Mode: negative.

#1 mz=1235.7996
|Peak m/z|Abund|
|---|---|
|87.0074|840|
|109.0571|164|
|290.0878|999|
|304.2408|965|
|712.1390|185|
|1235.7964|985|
Likely formula C63H116N2O21 ([M-H]-, ion C63H115N2O21-). Observed at 5.2 min. CE 30.
Peak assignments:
- 290.0878: C11H16NO8-
- 304.2408: C20H32O2-•
- 1235.7964: C63H115N2O21- precursor
Structure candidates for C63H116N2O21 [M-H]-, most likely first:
- GM3 d18:1/22:0, CCCCCCCCCCCCCC=CC(O)C(COC1OC(CO)C(OC2OC(CO)C(O)C(OC3(C(=O)O)CC(O)C(NC(C)=O)C(C(O)C(O)CO)O3)C2O)C(O)C1O)NC(=O)CCCCCCCCCCCCCCCCCCCCC: 0.06
- GM3 d20:0/20:1, CCCCCCCCC=CCCCCCCCCCC(=O)NC(COC1OC(CO)C(OC2OC(CO)C(O)C(OC3(C(=O)O)CC(O)C(NC(C)=O)C(C(O)C(O)CO)O3)C2O)C(O)C1O)C(O)CCCCCCCCCCCCCCCCC: 0.06
- not listed: 0.88

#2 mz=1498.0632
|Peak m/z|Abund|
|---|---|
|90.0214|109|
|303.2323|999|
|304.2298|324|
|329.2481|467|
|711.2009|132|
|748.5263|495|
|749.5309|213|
Tentative composition C86H151N2O14P2-. Likely class: Glycerophospholipids. This ion alone may not settle the call. Observed at 5.3 min. CE 30.
Peak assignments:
- 303.2323: C20H31O2-

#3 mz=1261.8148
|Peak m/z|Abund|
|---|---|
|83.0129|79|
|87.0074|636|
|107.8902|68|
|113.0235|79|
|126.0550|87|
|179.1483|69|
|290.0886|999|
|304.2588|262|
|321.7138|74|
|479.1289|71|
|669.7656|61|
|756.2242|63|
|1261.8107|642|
Likely formula C65H118N2O21 ([M-H]-, ion C65H117N2O21-). This scan alone may not settle the call. Observed at 5.3 min. CE 30.
Peak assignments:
- 83.0129: C4H3O2-
- 113.0235: C5H5O3-
- 290.0886: C11H16NO8-
- 1261.8107: C65H117N2O21- precursor
Structure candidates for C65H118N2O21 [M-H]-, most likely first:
- GM3 d18:1/24:1, CCCCCCCCC=CCCCCCCCCCCCCCC(=O)NC(COC1OC(CO)C(OC2OC(CO)C(O)C(OC3(C(=O)O)CC(O)C(NC(C)=O)C(C(O)C(O)CO)O3)C2O)C(O)C1O)C(O)C=CCCCCCCCCCCCCC: 0.29
- GM3 d20:1/22:1, CCCCCCCCC=CCCCCCCCCCCCC(=O)NC(COC1OC(CO)C(OC2OC(CO)C(O)C(OC3(C(=O)O)CC(O)C(NC(C)=O)C(C(O)C(O)CO)O3)C2O)C(O)C1O)C(O)C=CCCCCCCCCCCCCCCC: 0.03
- GM3 d20:0/22:2, CCCCCC=CCC=CCCCCCCCCCCCC(=O)NC(COC1OC(CO)C(OC2OC(CO)C(O)C(OC3(C(=O)O)CC(O)C(NC(C)=O)C(C(O)C(O)CO)O3)C2O)C(O)C1O)C(O)CCCCCCCCCCCCCCCCC: 0.03
- not listed: 0.65

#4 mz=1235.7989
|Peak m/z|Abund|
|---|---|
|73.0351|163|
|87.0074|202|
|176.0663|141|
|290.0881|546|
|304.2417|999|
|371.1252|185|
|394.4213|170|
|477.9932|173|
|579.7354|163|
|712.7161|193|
Tentative composition C63H115N2O21-. Observed at 5.3 min. CE 30.
Peak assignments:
- 290.0881: C11H16NO8-
- 304.2417: C20H32O2-•
- 371.1252: C19H19N2O6-
Structure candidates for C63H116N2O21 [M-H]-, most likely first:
- GM3 d18:1/22:0, CCCCCCCCCCCCCC=CC(O)C(COC1OC(CO)C(OC2OC(CO)C(O)C(OC3(C(=O)O)CC(O)C(NC(C)=O)C(C(O)C(O)CO)O3)C2O)C(O)C1O)NC(=O)CCCCCCCCCCCCCCCCCCCCC: 0.06
- GM3 d20:0/20:1, CCCCCCCCC=CCCCCCCCCCC(=O)NC(COC1OC(CO)C(OC2OC(CO)C(O)C(OC3(C(=O)O)CC(O)C(NC(C)=O)C(C(O)C(O)CO)O3)C2O)C(O)C1O)C(O)CCCCCCCCCCCCCCCCC: 0.06
- not listed: 0.88

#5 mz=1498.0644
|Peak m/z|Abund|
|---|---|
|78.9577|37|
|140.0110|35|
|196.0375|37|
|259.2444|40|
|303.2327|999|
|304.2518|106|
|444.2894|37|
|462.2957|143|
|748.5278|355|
Tentative composition C86H151N2O14P2-. This ion alone may not settle the call. Observed at 5.3 min. CE 30.
Peak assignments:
- 303.2327: C20H31O2-
- 304.2518: C19H32N2O-•

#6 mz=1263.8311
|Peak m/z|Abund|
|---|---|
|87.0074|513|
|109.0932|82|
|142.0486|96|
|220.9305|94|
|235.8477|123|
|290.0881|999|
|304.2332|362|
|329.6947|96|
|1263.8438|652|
Likely formula C65H120N2O21 ([M-H]-, ion C65H119N2O21-). Likely class: Sphingolipids. This scan alone may not settle the call. Observed at 5.8 min. CE 30.
Peak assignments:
- 290.0881: C11H16NO8-
- 1263.8438: C65H119N2O21- precursor
Structure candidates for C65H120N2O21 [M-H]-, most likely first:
- GM3 d18:1/24:0, CCCCCCCCCCCCCC=CC(O)C(COC1OC(CO)C(OC2OC(CO)C(O)C(OC3(C(=O)O)CC(O)C(NC(C)=O)C(C(O)C(O)CO)O3)C2O)C(O)C1O)NC(=O)CCCCCCCCCCCCCCCCCCCCCCC: 0.23
- GM3 d20:1/22:0, CCCCCCCCCCCCCCCC=CC(O)C(COC1OC(CO)C(OC2OC(CO)C(O)C(OC3(C(=O)O)CC(O)C(NC(C)=O)C(C(O)C(O)CO)O3)C2O)C(O)C1O)NC(=O)CCCCCCCCCCCCCCCCCCCCC: 0.08
- not listed: 0.69

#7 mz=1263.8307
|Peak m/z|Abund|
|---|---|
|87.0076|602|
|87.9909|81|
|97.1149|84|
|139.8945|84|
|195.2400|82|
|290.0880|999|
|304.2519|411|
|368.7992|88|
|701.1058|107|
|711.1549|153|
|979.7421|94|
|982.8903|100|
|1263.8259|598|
Tentative composition C65H119N2O21-. Observed at 5.8 min. CE 30.
Peak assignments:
- 290.0880: C11H16NO8-
- 304.2519: C19H32N2O-•
- 1263.8259: C65H119N2O21- precursor
Structure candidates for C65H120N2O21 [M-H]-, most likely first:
- GM3 d18:1/24:0, CCCCCCCCCCCCCC=CC(O)C(COC1OC(CO)C(OC2OC(CO)C(O)C(OC3(C(=O)O)CC(O)C(NC(C)=O)C(C(O)C(O)CO)O3)C2O)C(O)C1O)NC(=O)CCCCCCCCCCCCCCCCCCCCCCC: 0.07
- GM3 d20:1/22:0, CCCCCCCCCCCCCCCC=CC(O)C(COC1OC(CO)C(OC2OC(CO)C(O)C(OC3(C(=O)O)CC(O)C(NC(C)=O)C(C(O)C(O)CO)O3)C2O)C(O)C1O)NC(=O)CCCCCCCCCCCCCCCCCCCCC: 0.05
- not listed: 0.88

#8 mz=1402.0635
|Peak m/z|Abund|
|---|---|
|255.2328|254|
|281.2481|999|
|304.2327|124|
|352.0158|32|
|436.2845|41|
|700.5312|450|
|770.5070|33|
Likely the lipid PE O-34:2 (C39H76NO7P, [2M-H]-). This ion alone may not settle the call. Observed at 5.8 min. CE 30.
Peak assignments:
- 255.2328: C16H31O2-
- 281.2481: C18H33O2-

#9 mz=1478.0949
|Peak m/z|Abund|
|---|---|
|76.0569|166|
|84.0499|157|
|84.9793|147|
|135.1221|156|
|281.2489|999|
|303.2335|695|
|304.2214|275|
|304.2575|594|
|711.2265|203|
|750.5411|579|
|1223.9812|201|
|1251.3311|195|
The ion is C84H155N2O14P2-. This ion alone may not settle the call. Much of the strong signal is not assigned to this ion. Observed at 5.9 min. CE 30.

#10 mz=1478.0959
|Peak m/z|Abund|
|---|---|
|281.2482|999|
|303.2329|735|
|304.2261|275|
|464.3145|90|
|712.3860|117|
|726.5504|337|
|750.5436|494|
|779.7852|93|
Tentative composition C84H155N2O14P2-. Observed at 5.9 min. CE 30.
Peak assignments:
- 281.2482: C18H33O2-
- 303.2329: C20H31O2-
- 464.3145: C23H47NO6P-

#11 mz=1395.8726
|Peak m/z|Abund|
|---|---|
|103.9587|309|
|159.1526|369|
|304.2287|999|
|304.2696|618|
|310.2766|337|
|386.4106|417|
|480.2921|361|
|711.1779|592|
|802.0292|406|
Tentative composition C70H127N2O25-. This ion alone may not settle the call. Much of the strong signal is not assigned to this ion. Observed at 6.2 min. CE 30.

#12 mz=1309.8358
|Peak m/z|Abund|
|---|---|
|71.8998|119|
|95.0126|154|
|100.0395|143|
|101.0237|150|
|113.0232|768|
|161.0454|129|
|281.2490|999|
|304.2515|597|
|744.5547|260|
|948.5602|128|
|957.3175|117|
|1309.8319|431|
Tentative composition C66H121N2O23-. Observed at 6.2 min. CE 30.
Peak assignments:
- 100.0395: C4H6NO2-
- 101.0237: C4H5O3-
- 161.0454: C6H9O5-
- 281.2490: C18H33O2-
- 304.2515: C19H32N2O-•
- 1309.8319: C66H121N2O23- precursor

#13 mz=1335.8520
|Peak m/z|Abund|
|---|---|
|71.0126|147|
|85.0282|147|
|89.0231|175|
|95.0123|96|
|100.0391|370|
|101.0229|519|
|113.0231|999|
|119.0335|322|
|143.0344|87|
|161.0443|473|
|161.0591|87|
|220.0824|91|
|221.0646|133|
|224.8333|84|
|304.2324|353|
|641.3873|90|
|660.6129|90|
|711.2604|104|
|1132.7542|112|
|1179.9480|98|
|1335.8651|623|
Tentative composition C68H123N2O23-. Observed at 6.2 min. CE 30.

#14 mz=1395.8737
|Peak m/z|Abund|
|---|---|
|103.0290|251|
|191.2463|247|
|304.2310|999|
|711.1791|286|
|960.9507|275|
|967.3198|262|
Tentative composition C70H127N2O25-. This ion alone may not settle the call. Observed at 6.2 min. CE 30.

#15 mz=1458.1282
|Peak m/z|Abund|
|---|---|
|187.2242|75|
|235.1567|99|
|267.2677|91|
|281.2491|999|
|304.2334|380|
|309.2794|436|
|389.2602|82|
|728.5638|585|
Likely the lipid PE O-36:2 (C41H80NO7P, [2M-H]-). This ion alone may not settle the call. Observed at 6.5 min. CE 30.
Peak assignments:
- 281.2491: C18H33O2-
- 309.2794: C20H37O2-

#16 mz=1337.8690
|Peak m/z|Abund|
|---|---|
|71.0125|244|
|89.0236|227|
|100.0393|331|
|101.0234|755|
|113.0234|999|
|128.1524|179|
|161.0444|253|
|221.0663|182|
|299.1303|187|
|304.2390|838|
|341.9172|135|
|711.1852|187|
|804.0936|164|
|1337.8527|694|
Tentative composition C68H125N2O23-. Observed at 6.8 min. CE 30.

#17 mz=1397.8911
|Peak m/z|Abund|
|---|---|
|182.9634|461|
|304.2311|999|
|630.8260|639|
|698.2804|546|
Tentative composition C70H129N2O25-. This ion alone may not settle the call. Much of the strong signal is not assigned to this ion. Observed at 6.8 min. CE 30.

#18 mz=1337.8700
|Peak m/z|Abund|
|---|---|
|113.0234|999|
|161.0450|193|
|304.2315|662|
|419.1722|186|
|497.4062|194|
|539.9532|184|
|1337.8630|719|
Tentative composition C68H125N2O23-. Observed at 6.9 min. CE 30.
Peak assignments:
- 113.0234: C5H5O3-
- 161.0450: C6H9O5-
- 419.1722: C22H27O8-
- 1337.8630: C68H125N2O23- precursor
Structure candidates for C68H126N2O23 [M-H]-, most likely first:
- Gb4Cer d18:1/24:0, CCCCCCCCCCCCCC=CC(O)C(COC1OC(CO)C(OC2OC(CO)C(OC3OC(CO)C(O)C(OC4OC(CO)C(O)C(O)C4NC(C)=O)C3O)C(O)C2O)C(O)C1O)NC(=O)CCCCCCCCCCCCCCCCCCCCCCC: 0.16
- GA1 d20:1/22:0, CCCCCCCCCCCCCCCC=CC(O)C(COC1OC(CO)C(OC2OC(CO)C(OC3OC(CO)C(O)C(OC4OC(CO)C(O)C(O)C4O)C3NC(C)=O)C(O)C2O)C(O)C1O)NC(=O)CCCCCCCCCCCCCCCCCCCCC: 0.06
- GA1 d18:1/24:0, CCCCCCCCCCCCCC=CC(O)C(COC1OC(CO)C(OC2OC(CO)C(OC3OC(CO)C(O)C(OC4OC(CO)C(O)C(O)C4O)C3NC(C)=O)C(O)C2O)C(O)C1O)NC(=O)CCCCCCCCCCCCCCCCCCCCCCC: 0.05
- GA1 d20:0/22:1, CCCCCCCCC=CCCCCCCCCCCCC(=O)NC(COC1OC(CO)C(OC2OC(CO)C(OC3OC(CO)C(O)C(OC4OC(CO)C(O)C(O)C4O)C3NC(C)=O)C(O)C2O)C(O)C1O)C(O)CCCCCCCCCCCCCCCCC: 0.04
- GA1 d18:0/30:4, CCCCCCCCC=CCCCCCCCCCCCCCC(=O)NC(COC1OC(CO)C(OC2OC(CO)C(OC3OC(CO)C(O)C(OC4OC(CO)C(O)C(O)C4O)C3NC(C)=O)C(O)C2O)C(O)C1O)C(O)CCCCCCCCCCCCCCC: 0.04
- not listed: 0.65

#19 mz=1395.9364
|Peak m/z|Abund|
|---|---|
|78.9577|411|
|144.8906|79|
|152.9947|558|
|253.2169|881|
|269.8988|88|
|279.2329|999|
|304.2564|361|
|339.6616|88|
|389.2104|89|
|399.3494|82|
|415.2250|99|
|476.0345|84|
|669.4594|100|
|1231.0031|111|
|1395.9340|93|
Tentative composition C77H137O17P2-. Observed at 8.0 min. CE 30.
Peak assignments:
- 253.2169: C16H29O2-
- 279.2329: C18H31O2-
- 399.3494: C24H47O4-
- 415.2250: C21H36O6P-
- 1395.9340: C77H137O17P2- precursor

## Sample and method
Organism: Homo sapiens
Mass spectrometer: Thermo Q Exactive HF hybrid Orbitrap
This injection: time: 12 days; material: iPSC-derived cardiomyocytes; method: reversed phase C18, negative mode; mass range: highmz; genotype: wild type; treatment: fatty acid supplementation
Dataset: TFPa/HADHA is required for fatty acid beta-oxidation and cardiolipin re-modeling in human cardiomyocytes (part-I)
